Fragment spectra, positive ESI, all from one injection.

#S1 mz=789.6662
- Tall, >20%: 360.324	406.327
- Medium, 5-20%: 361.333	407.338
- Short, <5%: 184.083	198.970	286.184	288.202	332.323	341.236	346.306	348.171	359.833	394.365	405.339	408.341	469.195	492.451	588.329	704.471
Best ion formula, uncertain: C46H90N2NaO6+. Retention 396 s.
Peak formulas, by exact mass: 361.333 C21H45O4+

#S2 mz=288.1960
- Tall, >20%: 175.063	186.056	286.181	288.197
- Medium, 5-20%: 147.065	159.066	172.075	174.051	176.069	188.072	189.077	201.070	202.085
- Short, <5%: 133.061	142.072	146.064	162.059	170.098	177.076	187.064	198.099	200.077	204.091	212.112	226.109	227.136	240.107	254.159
The ion is C18H26NO2+. Likely class: Quinolines and derivatives. Retention 402 s.
Peak formulas, by exact mass: 170.098 C12H12N+ | 172.075 C11H10NO+ | 176.069 C10H10NO2+ | 188.072 C11H10NO2+ | 202.085 C12H12NO2+ (C6H14 lost) | 288.197 precursor

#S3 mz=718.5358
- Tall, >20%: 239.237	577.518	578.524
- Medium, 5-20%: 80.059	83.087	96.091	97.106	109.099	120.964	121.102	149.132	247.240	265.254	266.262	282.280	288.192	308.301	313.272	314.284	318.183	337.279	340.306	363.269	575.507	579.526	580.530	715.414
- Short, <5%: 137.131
A weak lead: PE 34:1, C39H76NO8P, [M+H]+. This scan alone may not settle the call. Retention 418 s.
Peak formulas, by exact mass: 83.087 C6H11+ | 121.102 C9H13+ | 137.131 C10H17+ | 149.132 C11H17+ | 239.237 C16H31O+ | 247.240 C18H31+ | 265.254 C18H33O+ | 282.280 C18H36NO+ | 313.272 C19H37O3+ | 314.284 C22H36N+ | 575.507 C37H67O4+ | 577.518 C37H69O4+

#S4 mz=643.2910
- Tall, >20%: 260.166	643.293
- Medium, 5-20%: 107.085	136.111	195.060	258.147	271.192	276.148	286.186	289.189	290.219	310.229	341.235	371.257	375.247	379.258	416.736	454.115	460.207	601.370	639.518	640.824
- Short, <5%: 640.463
Best ion formula, uncertain: C33H50NaO7P2+. This ion alone may not settle the call. Retention 425 s.
Peak formulas, by exact mass: 107.085 C8H11+ | 271.192 C15H27O4+ | 289.189 C13H31NaO3P+ | 643.293 precursor

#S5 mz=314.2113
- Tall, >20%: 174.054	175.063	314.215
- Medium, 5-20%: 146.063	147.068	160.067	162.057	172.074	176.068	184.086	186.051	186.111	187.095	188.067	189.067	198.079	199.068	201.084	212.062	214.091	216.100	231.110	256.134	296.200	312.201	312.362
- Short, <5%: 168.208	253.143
Ion C20H28NO2+, likely [M+H]+ of C20H27NO2; structure open. Retention 429 s.

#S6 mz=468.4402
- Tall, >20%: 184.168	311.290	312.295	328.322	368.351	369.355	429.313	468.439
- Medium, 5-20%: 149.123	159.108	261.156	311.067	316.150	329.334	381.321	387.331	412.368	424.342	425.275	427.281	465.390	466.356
Tentatively CCCCCCCCCCCCCCCCCC(=O)OCCN1C(C)(C)CC(O)CC1(C)C or a related isomer (C29H57NO3, [M+H]+). This scan alone may not settle the call. Retention 432 s.
Peak formulas, by exact mass: 184.168 C11H22NO+ | 328.322 C20H42NO2+ | 368.351 C23H46NO2+ | 468.439 precursor
Possible structures for C29H57NO3 [M+H]+ (probability): 0.70 CCCCCCCCCCCCCCCCCC(=O)OCCN1C(C)(C)CC(O)CC1(C)C | 0.30 not listed

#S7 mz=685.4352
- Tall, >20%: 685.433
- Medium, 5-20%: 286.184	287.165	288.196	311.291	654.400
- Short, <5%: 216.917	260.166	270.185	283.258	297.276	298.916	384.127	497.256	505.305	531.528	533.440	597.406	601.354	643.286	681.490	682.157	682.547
Best ion formula, uncertain: C42H63NaO4P+. This ion alone may not settle the call. Retention 434 s.

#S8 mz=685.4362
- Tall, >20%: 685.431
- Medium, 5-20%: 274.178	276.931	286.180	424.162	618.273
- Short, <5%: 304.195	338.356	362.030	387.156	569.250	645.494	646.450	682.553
The ion is C42H63NaO4P+. This ion alone may not settle the call. Retention 458 s.

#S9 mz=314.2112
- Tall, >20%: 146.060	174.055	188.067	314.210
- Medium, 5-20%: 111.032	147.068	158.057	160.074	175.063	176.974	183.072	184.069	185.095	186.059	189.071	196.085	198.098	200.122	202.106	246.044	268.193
Best ion formula, uncertain: C20H28NO2+. Retention 459 s.

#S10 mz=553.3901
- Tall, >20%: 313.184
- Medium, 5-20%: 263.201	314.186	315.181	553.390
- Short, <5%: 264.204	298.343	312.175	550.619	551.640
Ion C30H58NaO5S+, likely [M+Na]+ of C30H58O5S; structure open. Retention 462 s.
Possible structures for C30H58O5S [M+Na]+ (probability): 0.37 Didodecyl 3,3'-sulphinylbispropionate, CCCCCCCCCCCCOC(=O)CC[S+]([O-])CCC(=O)OCCCCCCCCCCCC | 0.63 not listed

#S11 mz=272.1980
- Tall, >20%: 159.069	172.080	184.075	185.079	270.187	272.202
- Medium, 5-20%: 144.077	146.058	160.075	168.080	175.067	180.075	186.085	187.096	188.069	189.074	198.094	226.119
Reads as magnesium adduct ion (MgC13H27N3Na+). This scan alone may not settle the call. Retention 467 s.

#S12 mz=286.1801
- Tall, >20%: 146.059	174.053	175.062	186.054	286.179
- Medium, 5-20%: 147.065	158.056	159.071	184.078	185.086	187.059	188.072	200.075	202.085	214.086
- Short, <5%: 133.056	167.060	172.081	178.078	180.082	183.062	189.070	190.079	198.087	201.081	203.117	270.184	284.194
Reads as calcium adduct ion (CaC15H29NNa+). Retention 471 s.

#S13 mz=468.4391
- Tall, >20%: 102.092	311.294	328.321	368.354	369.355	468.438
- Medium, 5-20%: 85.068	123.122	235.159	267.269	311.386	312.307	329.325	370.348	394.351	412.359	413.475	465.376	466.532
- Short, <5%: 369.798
[M+H]+ of C29H57NO3; probably CCCCCCCCCCCCCCCCCC(=O)OCCN1C(C)(C)CC(O)CC1(C)C or a near isomer. Retention 473 s.
Peak formulas, by exact mass: 102.092 C5H12NO+ | 267.269 C18H35O+ | 311.294 C20H39O2+ | 328.321 C20H42NO2+ | 368.354 C23H46NO2+ | 369.355 C27H45+ (C2H13NO3 lost) | 370.348 C26H44N+ (C3H14O3 lost) | 468.438 precursor
Possible structures for C29H57NO3 [M+H]+ (probability): 0.72 CCCCCCCCCCCCCCCCCC(=O)OCCN1C(C)(C)CC(O)CC1(C)C | 0.28 not listed

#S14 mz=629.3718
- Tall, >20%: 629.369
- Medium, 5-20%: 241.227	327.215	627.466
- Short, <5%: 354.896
Best ion formula, uncertain: C37H49N4O5+. Retention 477 s.
Peak formulas, by exact mass: 241.227 C14H29N2O+ | 629.369 precursor

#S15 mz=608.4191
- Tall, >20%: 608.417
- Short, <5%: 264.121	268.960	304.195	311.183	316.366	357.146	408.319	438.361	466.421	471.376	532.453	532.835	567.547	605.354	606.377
Best ion formula, uncertain: C36H60NNaO3P+. This ion alone may not settle the call. Retention 483 s.

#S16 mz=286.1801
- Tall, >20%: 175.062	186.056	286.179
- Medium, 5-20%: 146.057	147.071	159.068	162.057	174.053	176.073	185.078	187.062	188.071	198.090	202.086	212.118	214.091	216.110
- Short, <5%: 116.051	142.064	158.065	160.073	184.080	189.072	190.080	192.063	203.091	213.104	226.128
Ion C18H24NO2+, likely [M+H]+ of C18H23NO2; structure open. Retention 492 s.
Peak formulas, by exact mass: 116.051 C8H6N+ | 142.064 C10H8N+ | 174.053 C10H8NO2+ | 186.056 C11H8NO2+ | 188.071 C11H10NO2+ (C7H14 lost) | 198.090 C13H12NO+ (C5H12O lost) | 202.086 C12H12NO2+ (C6H12 lost) | 286.179 precursor
Possible structures for C18H23NO2 [M+H]+ (probability): 0.04 CCCCCC=CCc1c(C)c(O)c2ccccc2[n+]1[O-] | 0.03 1-hydroxy-2-(non-1-en-1-yl)quinolin-4-one, CCCCCCCC=Cc1cc(=O)c2ccccc2n1O | 0.03 1-hydroxy-2-[(E)-non-2-enyl]quinolin-4-one, CCCCCCC=CCc1cc(=O)c2ccccc2n1O | 0.90 not listed

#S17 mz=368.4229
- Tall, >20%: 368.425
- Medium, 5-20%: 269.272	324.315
Best ion formula, uncertain: C25H54N+. This scan alone may not settle the call. Retention 501 s.

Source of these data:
Source: Pseudomonas aeruginosa
MS platform: microTOF LC
Sample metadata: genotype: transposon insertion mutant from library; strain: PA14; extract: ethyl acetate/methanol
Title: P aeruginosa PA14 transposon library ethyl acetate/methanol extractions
